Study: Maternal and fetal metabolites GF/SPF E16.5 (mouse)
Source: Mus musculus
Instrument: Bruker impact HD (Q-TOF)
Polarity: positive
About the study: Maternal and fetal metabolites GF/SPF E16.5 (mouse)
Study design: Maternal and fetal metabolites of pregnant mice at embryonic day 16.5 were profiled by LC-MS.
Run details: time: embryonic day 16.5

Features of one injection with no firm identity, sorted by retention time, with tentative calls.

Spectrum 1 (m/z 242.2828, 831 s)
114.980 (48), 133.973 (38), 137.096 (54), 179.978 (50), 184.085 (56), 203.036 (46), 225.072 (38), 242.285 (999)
Ion formula C16H36N+; adduct and structure open. A better scan would help confirm this.

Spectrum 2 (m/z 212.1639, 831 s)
80.946 (39), 84.080 (65, C5H10N+), 130.086 (818, C6H12NO2+ (C6H10 lost)), 131.063 (74), 131.092 (56), 151.078 (113), 152.078 (62), 164.931 (62), 170.192 (214), 195.157 (74), 212.164 (999, C12H22NO2+ precursor)
Likely formula C12H21NO2 ([M+H]+, ion C12H22NO2+).

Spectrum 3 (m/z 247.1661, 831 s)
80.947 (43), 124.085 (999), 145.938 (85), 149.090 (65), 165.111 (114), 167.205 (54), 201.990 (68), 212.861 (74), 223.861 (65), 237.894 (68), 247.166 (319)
Ion formula probably C12H19N6+. A better scan would help confirm this. Some main peaks are unassigned, so the spectrum may be mixed.

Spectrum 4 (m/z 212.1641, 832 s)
81.068 (89), 82.943 (139), 84.084 (77), 97.101 (70, C7H13+), 111.116 (97, C8H15+), 129.044 (81), 130.085 (999, C6H12NO2+ (C6H10 lost)), 131.089 (81), 153.104 (105), 170.196 (74), 198.080 (70), 212.163 (263, C12H22NO2+ precursor)
Likely formula C12H21NO2 ([M+H]+, ion C12H22NO2+). A better scan would help confirm this.

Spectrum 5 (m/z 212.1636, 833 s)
83.085 (100, C6H11+), 84.082 (118), 96.087 (97), 96.921 (56), 97.099 (74), 130.085 (760, C6H12NO2+ (C6H10 lost)), 131.089 (62), 131.925 (59), 151.069 (62), 153.090 (47, C9H13O2+ (C3H9N lost)), 153.165 (130), 170.157 (71), 170.189 (165), 195.134 (71), 203.021 (65), 212.162 (999, C12H22NO2+ precursor)
Likely formula C12H21NO2 ([M+H]+, ion C12H22NO2+). A better scan would help confirm this.

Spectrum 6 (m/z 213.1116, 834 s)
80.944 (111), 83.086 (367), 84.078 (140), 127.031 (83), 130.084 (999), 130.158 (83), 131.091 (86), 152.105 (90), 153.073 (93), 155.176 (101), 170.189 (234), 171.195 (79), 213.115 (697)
Unknown.

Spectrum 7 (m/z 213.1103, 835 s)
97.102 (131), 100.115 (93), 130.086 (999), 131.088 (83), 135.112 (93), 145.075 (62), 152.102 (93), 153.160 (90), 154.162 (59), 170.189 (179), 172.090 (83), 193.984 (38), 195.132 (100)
Fragments with one fitting formula: 145.075 C9H9N2+, 135.112 C5H15N2O2+.

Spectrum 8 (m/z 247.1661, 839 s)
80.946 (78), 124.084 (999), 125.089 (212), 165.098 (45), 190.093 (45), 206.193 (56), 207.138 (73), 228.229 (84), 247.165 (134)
Ion formula probably C12H19N6+. A better scan would help confirm this. Some main peaks are unassigned, so the spectrum may be mixed.

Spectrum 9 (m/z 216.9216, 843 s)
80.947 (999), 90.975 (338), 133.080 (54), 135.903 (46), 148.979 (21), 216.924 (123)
Likely inorganic or metal-containing ion.

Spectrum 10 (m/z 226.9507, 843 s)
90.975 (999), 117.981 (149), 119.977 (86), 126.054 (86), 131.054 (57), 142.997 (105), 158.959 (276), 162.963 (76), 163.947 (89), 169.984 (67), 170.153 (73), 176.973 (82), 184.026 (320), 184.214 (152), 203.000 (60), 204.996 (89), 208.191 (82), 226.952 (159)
Likely inorganic or metal-containing ion. A better scan would help confirm this.

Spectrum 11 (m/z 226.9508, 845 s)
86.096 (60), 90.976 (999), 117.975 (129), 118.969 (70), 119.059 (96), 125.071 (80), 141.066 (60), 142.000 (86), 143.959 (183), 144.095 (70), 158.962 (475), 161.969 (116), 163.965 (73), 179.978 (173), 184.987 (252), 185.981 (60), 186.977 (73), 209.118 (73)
Likely inorganic or metal-containing ion.

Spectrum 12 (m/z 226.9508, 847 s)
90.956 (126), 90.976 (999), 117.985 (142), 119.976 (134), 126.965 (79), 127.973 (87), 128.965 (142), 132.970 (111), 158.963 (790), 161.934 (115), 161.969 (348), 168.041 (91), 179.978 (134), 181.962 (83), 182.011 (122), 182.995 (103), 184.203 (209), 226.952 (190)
Likely inorganic or metal-containing ion.

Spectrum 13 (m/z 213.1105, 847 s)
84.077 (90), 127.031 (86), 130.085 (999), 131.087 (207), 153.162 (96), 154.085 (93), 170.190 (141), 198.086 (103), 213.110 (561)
Unassigned.

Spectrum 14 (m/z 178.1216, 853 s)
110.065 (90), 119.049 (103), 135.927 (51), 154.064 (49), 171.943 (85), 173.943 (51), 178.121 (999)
Ion formula probably C11H16NO+. A better scan would help confirm this.

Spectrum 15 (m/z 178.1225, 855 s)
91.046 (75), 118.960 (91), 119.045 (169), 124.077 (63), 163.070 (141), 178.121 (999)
Ion formula probably C11H16NO+.

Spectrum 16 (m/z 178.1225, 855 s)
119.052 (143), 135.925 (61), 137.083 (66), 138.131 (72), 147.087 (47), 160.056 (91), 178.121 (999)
Likely formula C11H15NO ([M+H]+, ion C11H16NO+).

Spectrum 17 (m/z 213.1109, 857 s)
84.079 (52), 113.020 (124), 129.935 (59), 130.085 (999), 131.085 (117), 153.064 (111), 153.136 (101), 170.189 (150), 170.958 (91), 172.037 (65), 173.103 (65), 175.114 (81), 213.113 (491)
Not annotated.

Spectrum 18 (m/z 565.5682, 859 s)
80.950 (23), 146.984 (25), 234.887 (24), 281.294 (129, C18H37N2+), 282.278 (999, C18H36NO+), 283.288 (29), 284.287 (37), 299.303 (158, C18H39N2O+), 300.304 (43), 309.326 (89, C20H41N2+), 310.309 (712, C20H40NO+), 311.316 (157), 327.333 (157), 498.913 (25), 559.312 (27), 562.320 (64), 563.381 (36), 565.564 (658, C36H73N2O2+ precursor)
Tentatively N-[2-(hexadecanoylamino)ethyl]octadecanamide, CCCCCCCCCCCCCCCCCC(=O)NCCNC(=O)CCCCCCCCCCCCCCC or a related isomer (C36H72N2O2, [M+H]+).
Possible structures for C36H72N2O2 [M+H]+ (probability): N-[2-(hexadecanoylamino)ethyl]octadecanamide, CCCCCCCCCCCCCCCCCC(=O)NCCNC(=O)CCCCCCCCCCCCCCC 0.41 | other 0.59

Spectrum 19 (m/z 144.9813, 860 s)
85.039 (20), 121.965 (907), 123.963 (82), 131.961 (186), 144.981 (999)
Likely inorganic or metal-containing ion.

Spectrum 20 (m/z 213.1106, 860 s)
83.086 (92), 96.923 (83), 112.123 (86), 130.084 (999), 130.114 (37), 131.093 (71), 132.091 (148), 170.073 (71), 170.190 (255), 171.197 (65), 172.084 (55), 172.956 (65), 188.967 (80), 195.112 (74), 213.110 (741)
Fragments with one fitting formula: 83.086 C6H11+.

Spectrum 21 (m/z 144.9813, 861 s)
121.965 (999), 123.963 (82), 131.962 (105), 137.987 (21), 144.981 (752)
Likely inorganic or metal-containing ion.

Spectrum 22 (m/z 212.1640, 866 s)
74.969 (29), 127.107 (70), 130.086 (999, C6H12NO2+ (C6H10 lost)), 137.056 (37), 153.166 (49), 169.949 (70), 170.189 (80), 171.193 (55), 174.107 (53), 212.165 (502, C12H22NO2+ precursor)
Likely formula C12H21NO2 ([M+H]+, ion C12H22NO2+). A better scan would help confirm this.
Possible structures for C12H21NO2 [M+H]+ (probability): cyclohexyl piperidine-2-carboxylate, O=C(OC1CCCCC1)C1CCCCN1 0.17 | 1-cyclohexylpiperidine-2-carboxylic acid, O=C(O)C1CCCCN1C1CCCCC1 0.07 | other 0.76

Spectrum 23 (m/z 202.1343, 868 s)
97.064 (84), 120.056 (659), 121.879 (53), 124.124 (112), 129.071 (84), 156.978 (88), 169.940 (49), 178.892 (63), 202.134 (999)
Tentative formulas, best first: C12H16N3+ (42% of fragment height).

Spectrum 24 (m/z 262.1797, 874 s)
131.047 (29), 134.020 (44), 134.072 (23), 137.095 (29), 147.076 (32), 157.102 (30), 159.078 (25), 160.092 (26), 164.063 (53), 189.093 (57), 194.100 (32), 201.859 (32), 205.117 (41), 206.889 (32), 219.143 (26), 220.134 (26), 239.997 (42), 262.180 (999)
Ion formula probably C16H24NO2+. A better scan would help confirm this.

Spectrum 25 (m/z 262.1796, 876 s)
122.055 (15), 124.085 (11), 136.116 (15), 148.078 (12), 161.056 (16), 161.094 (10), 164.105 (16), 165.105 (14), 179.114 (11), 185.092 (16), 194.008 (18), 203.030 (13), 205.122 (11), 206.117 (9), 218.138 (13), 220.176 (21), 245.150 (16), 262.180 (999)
Ion formula probably C16H24NO2+.
